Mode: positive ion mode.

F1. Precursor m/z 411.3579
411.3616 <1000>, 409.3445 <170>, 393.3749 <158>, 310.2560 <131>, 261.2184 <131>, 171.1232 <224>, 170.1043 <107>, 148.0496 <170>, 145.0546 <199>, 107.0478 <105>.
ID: Ion formula probably C29H47O+. A better scan would help confirm this. Eluted at 9.0 min.

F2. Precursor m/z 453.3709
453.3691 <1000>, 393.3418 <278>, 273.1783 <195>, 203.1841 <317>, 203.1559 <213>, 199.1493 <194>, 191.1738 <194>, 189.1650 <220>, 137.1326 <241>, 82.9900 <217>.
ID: Ion formula probably C31H49O2+. A better scan would help confirm this. Eluted at 9.0 min.

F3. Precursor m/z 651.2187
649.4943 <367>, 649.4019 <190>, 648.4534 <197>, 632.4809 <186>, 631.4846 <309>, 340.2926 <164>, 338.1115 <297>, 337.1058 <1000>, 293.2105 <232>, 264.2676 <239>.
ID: The ion is C36H36NaO10+. A better scan would help confirm this. Much of the strong signal is not assigned to this ion. Eluted at 9.0 min.

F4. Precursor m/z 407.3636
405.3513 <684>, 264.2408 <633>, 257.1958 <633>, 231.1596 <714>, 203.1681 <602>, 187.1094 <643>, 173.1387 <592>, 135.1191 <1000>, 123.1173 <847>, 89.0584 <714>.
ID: Ion formula probably C30H47+. A better scan would help confirm this. Much of the strong signal is not assigned to this ion. Eluted at 9.0 min.

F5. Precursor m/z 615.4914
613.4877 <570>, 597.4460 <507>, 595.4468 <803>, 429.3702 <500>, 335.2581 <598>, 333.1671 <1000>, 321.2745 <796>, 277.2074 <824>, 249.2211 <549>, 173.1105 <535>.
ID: Ion formula probably C39H67O5+. A better scan would help confirm this. Eluted at 9.0 min.

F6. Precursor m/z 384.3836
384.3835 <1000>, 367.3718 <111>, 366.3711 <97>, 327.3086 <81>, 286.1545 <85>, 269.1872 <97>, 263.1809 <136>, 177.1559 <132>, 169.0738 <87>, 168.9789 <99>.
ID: Ion formula probably C24H50NO2+. A better scan would help confirm this. Eluted at 9.0 min.

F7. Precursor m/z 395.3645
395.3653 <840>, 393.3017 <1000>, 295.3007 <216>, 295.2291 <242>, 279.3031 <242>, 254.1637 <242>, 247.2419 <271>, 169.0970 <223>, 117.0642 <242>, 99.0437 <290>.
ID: Ion formula probably C29H47+. A better scan would help confirm this. Much of the strong signal is not assigned to this ion. Eluted at 9.0 min.

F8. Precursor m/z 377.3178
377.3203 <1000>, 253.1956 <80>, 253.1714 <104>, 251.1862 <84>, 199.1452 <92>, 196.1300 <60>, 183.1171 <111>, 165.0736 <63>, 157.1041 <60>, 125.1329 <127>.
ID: Ion formula probably C28H41+. A better scan would help confirm this. Eluted at 9.0 min.

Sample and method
Sample origin: Homo sapiens
Acquired on: maXis
Sample metadata: treatment: decomposition of donor body outdoors; clinical group: deceased; material: skin swab; method: reverse phase C18, positive ESI, maXis II; extract: 80% methanol
Project: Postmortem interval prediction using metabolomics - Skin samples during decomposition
